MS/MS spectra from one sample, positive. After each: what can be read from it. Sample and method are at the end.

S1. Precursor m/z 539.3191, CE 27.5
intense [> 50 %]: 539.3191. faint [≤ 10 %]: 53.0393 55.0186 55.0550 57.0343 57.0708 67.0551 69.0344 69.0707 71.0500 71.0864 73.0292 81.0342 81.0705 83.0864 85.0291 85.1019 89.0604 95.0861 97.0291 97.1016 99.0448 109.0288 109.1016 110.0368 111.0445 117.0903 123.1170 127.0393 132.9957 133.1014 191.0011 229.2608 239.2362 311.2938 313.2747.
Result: Small ions: 133.1014 C10H13+, 127.0393 C6H7O3+, 123.1170 C9H15+, 111.0445 C6H7O2+, 109.1016 C8H13+, 109.0288 C6H5O2+, 97.1016 C7H13+, 97.0291 C5H5O2+, 95.0861 C7H11+, 89.0604 C4H9O2+, 85.1019 C6H13+, 81.0705 C6H9+. Often a marker: 89.0604 (polyethylene glycol unit); isomers are possible.

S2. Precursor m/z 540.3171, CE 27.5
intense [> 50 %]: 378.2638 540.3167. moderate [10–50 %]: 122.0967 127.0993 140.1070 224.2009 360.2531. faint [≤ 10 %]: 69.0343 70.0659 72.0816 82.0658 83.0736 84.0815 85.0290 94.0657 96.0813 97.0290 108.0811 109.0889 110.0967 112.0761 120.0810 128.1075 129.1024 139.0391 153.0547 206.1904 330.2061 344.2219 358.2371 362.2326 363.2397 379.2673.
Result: Formula candidates: C28H46NO9+ (90% of fragment height). Under C28H46NO9+: fragment formulas: 378.2638 C22H36NO4+, 362.2326 C21H32NO4+, 360.2531 C22H34NO3+, 344.2219 C21H30NO3+, 330.2061 C20H28NO3+, 224.2009 C14H26NO+, 206.1904 C14H24N+, 153.0547 C8H9O3+, 140.1070 C8H14NO+, 128.1075 C7H14NO+, 122.0967 C8H12N+, 120.0810 C8H10N+, 112.0761 C6H10NO+, 110.0967 C7H12N+, 108.0811 C7H10N+, 96.0813 C6H10N+, 94.0657 C6H8N+, 85.0290 C4H5O2+, 84.0815 C5H10N+, 82.0658 C5H8N+, 70.0659 C4H8N+, 69.0343 C4H5O+. Precursor loses C6H10O5 to 378.2638, C6H12O6 to 360.2531.

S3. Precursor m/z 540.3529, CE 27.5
intense [> 50 %]: 342.2787 360.2892 540.3527 [C29H50NO8+ (precursor)]. moderate [10–50 %]: 72.0815 [C4H10N+] 81.0705 [C6H9+] 91.0547 [C7H7+] 95.0860 [C7H11+] 117.0701 [C9H9+] 141.0698 [C11H9+] 378.3015 [C23H40NO3+] 522.3418. faint [≤ 10 %]: 57.0343 [C3H5O+] 58.0655 [C3H8N+] 67.0550 [C5H7+] 69.0342 [C4H5O+] 70.0659 [C4H8N+] 79.0549 [C6H7+] 84.0814 [C5H10N+] 85.0290 [C4H5O2+] 85.0891 93.0704 [C7H9+] 98.0968 [C6H12N+] 105.0703 [C8H9+] 115.0544 [C9H7+] 124.1127 129.0700 [C10H9+] 131.0856 [C10H11+] 143.0856 [C11H11+] 155.0853 [C12H11+] 157.1011 [C12H13+] 183.1167 [C14H15+] 196.1695 [C12H22NO+] 343.2820 361.2916 378.2613.
Result: Likely formula C29H49NO8 ([M+H]+, ion C29H50NO8+).

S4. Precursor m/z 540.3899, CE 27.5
intense [> 50 %]: 256.2636 [C16H34NO+] 311.2943 [C20H39O2+]. moderate [10–50 %]: 55.0551 [C4H7+] 57.0708 [C4H9+] 67.0551 [C5H7+] 69.0552 69.0707 [C5H9+] 70.0659 71.0863 [C5H11+] 79.0549 [C6H7+] 81.0706 [C6H9+] 83.0862 [C6H11+] 85.1018 [C6H13+] 88.0763 89.0604 93.0704 [C7H9+] 95.0861 [C7H11+] 97.1017 [C7H13+] 102.0918 107.0860 [C8H11+] 109.1015 [C8H13+] 125.0965 [C8H13O+] 189.1122 [C9H17O4+] 227.1277 [C12H19O4+] 245.1385 [C12H21O5+] 283.2634 [C18H35O2+] 284.2944 335.2578 [C21H35O3+] 505.3518. faint [≤ 10 %]: 57.0345 [C3H5O+] 91.0549 [C7H7+] 105.0703 [C8H9+] 121.1017 [C9H13+] 133.0863 261.2217 [C18H29O+] 274.2740 [C16H36NO2+].
Result: Ion formula probably C30H54NO7+.

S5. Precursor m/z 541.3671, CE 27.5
intense [> 50 %]: 149.0744 [C5H13N2OS+] 334.2739 [C21H36NO2+] 411.3039 [C23H43N2O2S+] 523.3566 [C29H51N2O4S+ (loss of H2O)]. moderate [10–50 %]: 57.0708 [C4H9+] 61.0115 [C2H5S+] 67.0550 [C5H7+] 69.0708 [C5H9+] 70.0660 [C4H8N+] 71.0864 [C5H11+] 72.0452 [C3H6NO+] 78.0380 [C2H8NS+] 79.0549 [C6H7+] 81.0706 [C6H9+] 88.0763 [C4H10NO+] 95.0861 [C7H11+] 102.0376 [C4H8NS+] 102.0919 [C5H12NO+] 109.1017 [C8H13+] 114.0377 [C5H8NS+] 131.0639 [C5H11N2S+] 132.0479 [C5H10NOS+] 142.0863 [C7H12NO2+] 256.2635 [C16H34NO+] 257.2665 283.2629 [C18H35O2+] 311.2945 [C20H39O2+] 312.2978. faint [≤ 10 %]: 55.0553 [C4H7+] 83.0862 [C6H11+] 91.0549 [C7H7+] 93.0705 [C7H9+] 120.0479 [C4H10NOS+] 261.1270 284.2956 [C18H38NO+] 412.3051.
Result: Likely formula C29H52N2O5S ([M+H]+, ion C29H53N2O5S+).
Possible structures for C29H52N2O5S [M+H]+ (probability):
- 21% CCCCCC=CCC=CCCCCCCCC(=O)SCCNC(=O)CCNC(=O)C(O)C(C)(C)CO (in silico)
- 79% other

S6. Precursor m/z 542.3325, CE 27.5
intense [> 50 %]: 542.3325 [C28H48NO9+ (precursor)]. moderate [10–50 %]: 70.0659 [C4H8N+] 72.0816 [C4H10N+] 85.0290 [C4H5O2+] 86.0970 [C5H12N+] 96.0813 [C6H10N+] 153.0546 [C8H9O3+] 362.2689 [C22H36NO3+] 380.2791 524.3217 [C28H46NO8+ (loss of H2O)]. faint [≤ 10 %]: 57.0343 [C3H5O+] 58.0660 [C3H8N+] 61.0293 [C2H5O2+] 67.0551 [C5H7+] 69.0343 [C4H5O+] 73.0291 [C3H5O2+] 74.0606 [C3H8NO+] 81.0344 [C5H5O+] 81.0706 [C6H9+] 84.0815 [C5H10N+] 95.0860 [C7H11+] 97.0288 [C5H5O2+] 97.0893 98.0970 [C6H12N+] 110.0967 [C7H12N+] 114.0916 [C6H12NO+] 116.0708 [C5H10NO2+] 120.0811 [C8H10N+] 123.0445 [C7H7O2+] 127.0392 [C6H7O3+] 187.1436 208.2056 [C14H26N+] 229.1546 348.2533 [C21H34NO3+] 363.2737 510.3047.
Result: Ion formula probably C28H48NO9+.

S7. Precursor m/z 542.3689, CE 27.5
intense [> 50 %]: 72.0816 [C4H10N+] 380.3159 [C23H42NO3+] 542.3691 [C29H52NO8+ (precursor)]. moderate [10–50 %]: 91.0548 [C7H7+] 117.0703 [C9H9+] 131.0857 [C10H11+] 362.3053 [C23H40NO2+]. faint [≤ 10 %]: 67.0552 [C5H7+] 69.0343 [C4H5O+] 70.0659 [C4H8N+] 81.0706 [C6H9+] 85.0291 [C4H5O2+] 86.0971 [C5H12N+] 95.0861 [C7H11+] 105.0704 344.2948 [C23H38NO+] 381.3196.
Result: Ion formula probably C29H52NO8+.

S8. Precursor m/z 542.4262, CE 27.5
intense [> 50 %]: 89.0603 [C4H9O2+] 133.0861 [C6H13O3+]. moderate [10–50 %]: 57.0708 [C4H9+] 71.0863 [C5H11+] 85.1019 [C6H13+] 177.1122 [C8H17O4+]. faint [≤ 10 %]: 73.0656 [C4H9O+] 83.0861 [C6H11+] 87.0447 [C4H7O2+] 99.1173 [C7H15+] 107.0709 117.0916 [C6H13O2+] 155.1797 199.2064 221.1393 243.2318 [C15H31O2+] 287.2589 371.2295 [C16H35O9+] 525.3986.
Result: Tentatively CCCCCCCCCCCOCCOCCOCCOCCOCCOCCOCCOCCO or a related isomer (C27H56O9, [M+NH4]+). Class: Organooxygen compounds.
Possible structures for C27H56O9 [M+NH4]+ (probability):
- 60% CCCCCCCCCCCOCCOCCOCCOCCOCCOCCOCCOCCO
- 40% other
